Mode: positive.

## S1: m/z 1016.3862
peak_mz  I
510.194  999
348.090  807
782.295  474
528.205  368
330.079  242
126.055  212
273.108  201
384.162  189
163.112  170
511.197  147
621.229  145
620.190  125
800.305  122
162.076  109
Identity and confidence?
Low-mass fragments fit 163.112 C11H15O+, 162.076 C6H12NO4+, 126.055 C6H8NO2+. Formula: undetermined. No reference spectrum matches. It comes off at 247 s.

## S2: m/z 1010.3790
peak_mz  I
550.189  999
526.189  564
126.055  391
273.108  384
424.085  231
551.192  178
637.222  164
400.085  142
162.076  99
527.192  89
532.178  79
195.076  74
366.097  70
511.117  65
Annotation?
Low-mass fragments fit 162.076 C6H12NO4+, 126.055 C6H8NO2+. Formula: undetermined. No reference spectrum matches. It comes off at 230 s.

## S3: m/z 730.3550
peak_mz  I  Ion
168.102  999  C9H14NO2+
730.354  808  C38H48N7O8+ (precursor)
712.344  167  C38H46N7O7+ (H2O lost)
186.112  140  C9H16NO3+
232.170  85  C15H22NO+
100.039  55  C4H6NO2+
554.234  42  C26H32N7O7+ (C12H16O lost)
169.105  38
713.345  36
257.137  35
279.102  32
140.107  30
145.065  30
Which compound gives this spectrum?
Best ion formula, uncertain: C38H48N7O8+. (p = 0.82). It comes off at 243 s.

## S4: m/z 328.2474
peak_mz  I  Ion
278.211  999  C17H28NO2+ (CH6O2 lost)
250.216  236  C16H28NO+ (C2H6O3 lost)
110.060  125  C6H8NO+
279.215  87
260.201  40
What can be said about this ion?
Best ion formula, uncertain: C18H34NO4+. (p = 0.81). It comes off at 246 s.

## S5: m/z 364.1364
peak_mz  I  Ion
364.137  999  C16H23NNaO7+ (precursor)
196.022  251  C6H7NNaO5+ (C10H16O2 lost)
345.246  211
120.066  161  C4H10NO3+
346.164  59
235.094  57  C11H16NaO4+ (C5H7NO3 lost)
346.249  50
215.081  44
121.069  42
220.131  40  C11H19NNaO2+ (C5H4O5 lost)
328.116  38
282.206  37
123.080  37  C8H11O+
191.104  31  C10H16NaO2+ (C6H7NO5 lost)
Annotation?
Best ion formula, uncertain: C16H23NNaO7+. (p = 0.60). It comes off at 232 s.

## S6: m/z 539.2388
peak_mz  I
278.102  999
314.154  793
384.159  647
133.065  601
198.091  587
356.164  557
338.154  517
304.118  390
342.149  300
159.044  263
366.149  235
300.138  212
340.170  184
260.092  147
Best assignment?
Formula: undetermined. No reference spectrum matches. It comes off at 234 s.

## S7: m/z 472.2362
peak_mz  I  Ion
374.269  999  C23H36NO3+ (H2O4S lost)
356.258  456
187.148  351  C14H19+
339.232  270
330.279  240  C22H36NO+ (CH2O6S lost)
147.117  227  C11H15+
173.132  209  C13H17+
145.101  191  C11H13+
201.164  179  C15H21+
161.133  178  C12H17+
312.268  155  C22H34N+ (CH4O7S lost)
472.236  154  C23H38NO7S+ (precursor)
185.133  148  C14H17+
212.128  147  C11H18NO3+
Annotation?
Best ion formula, uncertain: C23H38NO7S+. (p = 0.55). It comes off at 228 s.

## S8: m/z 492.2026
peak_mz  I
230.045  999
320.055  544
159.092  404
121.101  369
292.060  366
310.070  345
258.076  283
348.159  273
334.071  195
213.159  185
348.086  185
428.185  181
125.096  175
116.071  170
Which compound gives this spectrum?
Low-mass fragments fit 159.092 C10H11N2+, 125.096 C8H13O+, 121.101 C9H13+, 116.071 C5H10NO2+. Commonly read as 159.092 (tryptophan immonium), though other structures fit. Formula: undetermined. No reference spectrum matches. It comes off at 237 s.

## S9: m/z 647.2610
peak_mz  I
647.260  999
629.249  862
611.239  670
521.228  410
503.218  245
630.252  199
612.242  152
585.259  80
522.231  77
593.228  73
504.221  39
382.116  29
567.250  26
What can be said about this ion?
Losses from the precursor: 2 H2O to 611.239. Ranked ion formulas (unconfirmed): C33H39ClF3N4O4+ (score 0.50, explains 86%); C33H41F2N2O7S+ (score 0.50, explains 86%). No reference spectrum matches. It comes off at 229 s.

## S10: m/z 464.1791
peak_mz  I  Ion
464.179  999  C23H27N3NaO6+ (precursor)
363.131  325  C19H20N2NaO4+ (C4H7NO2 lost)
345.121  195  C19H18N2NaO3+ (C4H9NO3 lost)
402.178  156  C22H25N3NaO3+ (CH2O3 lost)
446.169  88  C23H25N3NaO5+ (H2O lost)
420.153  59  C21H23N3NaO5+ (C2H4O lost)
237.102  56  C15H13N2O+
364.135  41
263.117  36  C17H15N2O+
403.182  29
259.084  29  C15H12N2NaO+
123.080  25  C8H11O+
227.068  21  C12H12NaO3+
141.102  20  C7H13N2O+
Which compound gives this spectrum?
Best ion formula, uncertain: C23H27N3NaO6+. (p = 0.60). It comes off at 232 s.

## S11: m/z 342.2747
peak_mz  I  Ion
342.275  999  C18H36N3O3+ (precursor)
270.146  61
268.227  36  C16H30NO2+ (C2H6N2O lost)
275.212  30  C17H27N2O+ (CH9NO2 lost)
324.265  27  C18H34N3O2+ (H2O lost)
286.237  25  C16H32NO3+ (C2H4N2 lost)
242.151  18
325.249  12  C18H33N2O3+ (NH3 lost)
292.227  10
102.055  10  C4H8NO2+
307.238  10  C18H31N2O2+ (H2O + NH3 lost)
293.222  10  C17H29N2O2+ (CH7NO lost)
124.037  8
250.216  8  C16H28NO+ (C2H8N2O2 lost)
Identity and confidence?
Best ion formula, uncertain: C18H36N3O3+. (p = 0.64). It comes off at 246 s.

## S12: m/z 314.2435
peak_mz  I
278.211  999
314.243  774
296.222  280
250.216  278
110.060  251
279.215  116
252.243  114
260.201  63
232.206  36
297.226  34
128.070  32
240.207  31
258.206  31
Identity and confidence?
Ion formula C16H32N3O3+; adduct and structure open. This scan alone may not settle the call. It comes off at 224 s.

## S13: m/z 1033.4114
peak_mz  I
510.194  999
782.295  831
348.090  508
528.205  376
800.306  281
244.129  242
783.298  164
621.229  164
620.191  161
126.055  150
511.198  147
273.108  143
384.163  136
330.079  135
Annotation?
Low-mass fragments fit 126.055 C6H8NO2+. Formula: undetermined. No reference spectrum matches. It comes off at 247 s.

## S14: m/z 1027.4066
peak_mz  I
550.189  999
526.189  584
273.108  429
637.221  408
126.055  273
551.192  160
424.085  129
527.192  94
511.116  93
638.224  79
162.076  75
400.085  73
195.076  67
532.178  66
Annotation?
Low-mass fragments fit 162.076 C6H12NO4+, 126.055 C6H8NO2+. Formula: undetermined. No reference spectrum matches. It comes off at 229 s.

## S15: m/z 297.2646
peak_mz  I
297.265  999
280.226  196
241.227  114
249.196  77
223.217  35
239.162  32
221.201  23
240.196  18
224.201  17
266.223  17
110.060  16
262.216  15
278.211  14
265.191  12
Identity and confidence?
Low-mass fragments fit 110.060 C6H8NO+. Ranked ion formulas (unconfirmed): C16H33N4O+ (score 0.12, explains 61%). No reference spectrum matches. It comes off at 233 s.

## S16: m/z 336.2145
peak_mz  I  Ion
336.214  999  C17H31NNaO4+ (precursor)
209.151  334  C11H22NaO2+ (C6H9NO2 lost)
318.204  193  C17H29NNaO3+ (H2O lost)
123.080  49  C8H11O+
150.053  47  C6H9NNaO2+ (C11H22O2 lost)
101.060  35  C5H9O2+
115.075  32  C6H11O2+
109.101  29  C8H13+
210.154  27
295.116  22
169.086  19  C9H13O3+ (C8H18NNaO lost)
125.060  19  C7H9O2+
319.208  19
109.065  18  C7H9O+
Annotation?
Best ion formula, uncertain: C17H31NNaO4+. (p = 0.83). It comes off at 225 s.

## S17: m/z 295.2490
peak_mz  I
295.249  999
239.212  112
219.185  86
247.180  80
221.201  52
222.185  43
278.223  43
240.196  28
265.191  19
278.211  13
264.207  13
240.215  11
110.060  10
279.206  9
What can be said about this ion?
Losses from the precursor: NH3 to 278.223, CH5N to 264.207. Ranked ion formulas (unconfirmed): C16H31N4O+ (score 0.88, explains 65%). Top candidate: [M+H]+ of C16H30N4O. Under C16H31N4O+: main product ions: 278.223 C16H28N3O+, 264.207 C15H26N3O+, 239.212 C14H27N2O+, 222.185 C14H24NO+, 221.201 C14H25N2+, 219.185 C14H23N2+, 110.060 C6H8NO+. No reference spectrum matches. It comes off at 234 s.

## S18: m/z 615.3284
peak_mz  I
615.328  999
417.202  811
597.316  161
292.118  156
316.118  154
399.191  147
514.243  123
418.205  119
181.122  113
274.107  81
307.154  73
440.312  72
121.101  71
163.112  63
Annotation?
Low-mass fragments fit 163.112 C11H15O+, 121.101 C9H13+. Ranked ion formulas (unconfirmed): C33H47N2O9+ (score 0.27, explains 92%). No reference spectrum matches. It comes off at 237 s.

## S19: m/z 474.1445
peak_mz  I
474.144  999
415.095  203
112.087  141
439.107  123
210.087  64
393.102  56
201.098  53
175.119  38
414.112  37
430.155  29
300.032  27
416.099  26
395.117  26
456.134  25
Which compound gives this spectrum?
Losses from the precursor: H2O to 456.134, H2O + NH3 to 439.107, CO2 to 430.155. Ranked ion formulas (unconfirmed): C19H18F2N9O4+ (score 0.76, explains 93%); C21H24N5O6S+ (score 0.23, explains 93%). Top candidate: [M+H]+ of C19H17F2N9O4. Under C19H18F2N9O4+: fragment formulas: 456.134 C19H16F2N9O3+, 439.107 C19H13F2N8O3+, 430.155 C18H18F2N9O2+, 415.095 C18H13F2N6O4+, 414.112 C18H14F2N7O3+, 395.117 C18H13F2N8O+, 393.102 C18H11F2N8O+, 210.087 C9H12N3O3+, 201.098 C7H13N4O3+, 112.087 C5H10N3+. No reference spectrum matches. It comes off at 222 s.

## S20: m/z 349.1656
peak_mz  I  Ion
196.076  999  C13H10NO+ (C7H11N3O lost)
120.044  183  C7H6NO+
213.102  111  C13H13N2O+ (C7H8N2O lost)
197.079  77
137.071  33
What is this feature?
Ion C20H21N4O2+, likely [M+H]+ of C20H20N4O2; structure open. (p = 0.73). It comes off at 241 s.

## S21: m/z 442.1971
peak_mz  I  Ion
187.075  999  C12H11O2+
145.065  599  C10H9O+
143.085  526  C11H11+
237.102  484  C15H13N2O+
263.118  474  C17H15N2O+ (C6H13NO5 lost)
120.044  366  C7H6NO+
306.112  181  C19H16NO3+ (C4H12N2O3 lost)
306.133  152  C16H20NO5+ (C7H8N2O lost)
137.071  131  C7H9N2O+
169.065  103  C12H9O+
102.055  88  C4H8NO2+
188.079  75
128.062  70
120.065  65  C4H10NO3+
Identity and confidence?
Best ion formula, uncertain: C23H28N3O6+. (p = 0.77). It comes off at 232 s.

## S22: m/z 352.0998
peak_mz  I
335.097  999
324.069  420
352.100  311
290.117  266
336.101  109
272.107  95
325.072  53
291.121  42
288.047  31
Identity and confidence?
Losses from the precursor: C2H4 to 324.069. Ranked ion formulas (unconfirmed): C20H18NO3S+ (score 0.63, explains 72%); C9H23NO11P+ (score 0.24, explains 52%); C14H19NNaO8+ (score 0.12, explains 52%). Top candidate: [M+H]+ of C20H17NO3S. Under C20H18NO3S+: assigned ions: 324.069 C18H14NO3S+, 290.117 C19H16NO2+, 272.107 C19H14NO+. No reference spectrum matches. It comes off at 235 s.

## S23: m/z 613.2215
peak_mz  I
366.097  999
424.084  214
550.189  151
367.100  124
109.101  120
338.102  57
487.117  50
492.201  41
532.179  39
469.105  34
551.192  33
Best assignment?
Low-mass fragments fit 109.101 C8H13+. Ranked ion formulas (unconfirmed): C31H37N2O9S+ (score 0.27, explains 96%). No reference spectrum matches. It comes off at 222 s.

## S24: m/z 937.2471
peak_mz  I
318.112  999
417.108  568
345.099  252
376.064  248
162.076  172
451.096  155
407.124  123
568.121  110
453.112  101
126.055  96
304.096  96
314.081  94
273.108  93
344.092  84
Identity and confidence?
Low-mass fragments fit 162.076 C6H12NO4+, 126.055 C6H8NO2+. Formula: undetermined. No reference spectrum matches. It comes off at 230 s.

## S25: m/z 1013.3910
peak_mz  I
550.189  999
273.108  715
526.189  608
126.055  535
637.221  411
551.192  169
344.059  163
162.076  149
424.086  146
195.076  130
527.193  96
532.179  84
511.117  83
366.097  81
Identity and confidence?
Low-mass fragments fit 162.076 C6H12NO4+, 126.055 C6H8NO2+. Formula: undetermined. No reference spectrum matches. It comes off at 224 s.

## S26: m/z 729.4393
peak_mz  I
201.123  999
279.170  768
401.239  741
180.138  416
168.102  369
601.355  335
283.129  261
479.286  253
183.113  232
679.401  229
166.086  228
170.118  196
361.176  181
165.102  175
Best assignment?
Low-mass fragments fit 170.118 C9H16NO2+, 168.102 C9H14NO2+, 166.086 C9H12NO2+, 165.102 C9H13N2O+. Formula: undetermined. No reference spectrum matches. It comes off at 227 s.

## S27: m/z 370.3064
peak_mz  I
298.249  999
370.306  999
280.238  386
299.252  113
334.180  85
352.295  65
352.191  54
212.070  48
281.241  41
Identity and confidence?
Ranked ion formulas (unconfirmed): C20H40N3O3+ (score 0.85, explains 59%). Top candidate: [M+H]+ of C20H39N3O3. Under C20H40N3O3+: fragment formulas: 352.295 C20H38N3O2+, 298.249 C16H32N3O2+, 280.238 C16H30N3O+. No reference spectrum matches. It comes off at 223 s.

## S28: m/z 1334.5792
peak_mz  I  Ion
228.171  999  C11H22N3O2+
183.149  842  C10H19N2O+
469.135  632
211.144  575  C11H19N2O2+
451.124  469
766.270  464
145.065  369  C10H9O+
748.258  275
288.123  252  C16H18NO4+
749.241  233
580.166  233
468.151  224
229.155  200  C11H21N2O3+
634.212  183
What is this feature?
Best ion formula, uncertain: C62H84N11O22+. Another ion of the same compound would help confirm this. (p = 0.69). It comes off at 247 s.

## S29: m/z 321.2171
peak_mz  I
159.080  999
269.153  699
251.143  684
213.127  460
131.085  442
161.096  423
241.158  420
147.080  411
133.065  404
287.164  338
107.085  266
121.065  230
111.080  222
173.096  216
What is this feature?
Ranked ion formulas (unconfirmed): C18H29N2O3+ (score 0.85, explains 81%). Top candidate: [M+H]+ of C18H28N2O3. Under C18H29N2O3+: fragments: 241.158 C17H21O+, 213.127 C15H17O+, 173.096 C12H13O+, 161.096 C11H13O+, 159.080 C11H11O+, 147.080 C10H11O+, 133.065 C9H9O+, 131.085 C10H11+, 121.065 C8H9O+, 111.080 C7H11O+, 107.085 C8H11+. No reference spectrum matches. It comes off at 245 s.

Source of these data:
Source: Streptomyces sp.
Instrument: Q Exactive
Material: culture extract
Medium: ISP-2 agar
Extract: methanol
Method: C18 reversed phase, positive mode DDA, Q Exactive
Time: 14 days
Study: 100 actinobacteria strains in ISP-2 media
Tags: Streptomyces, Natural Products, Actinobacteria
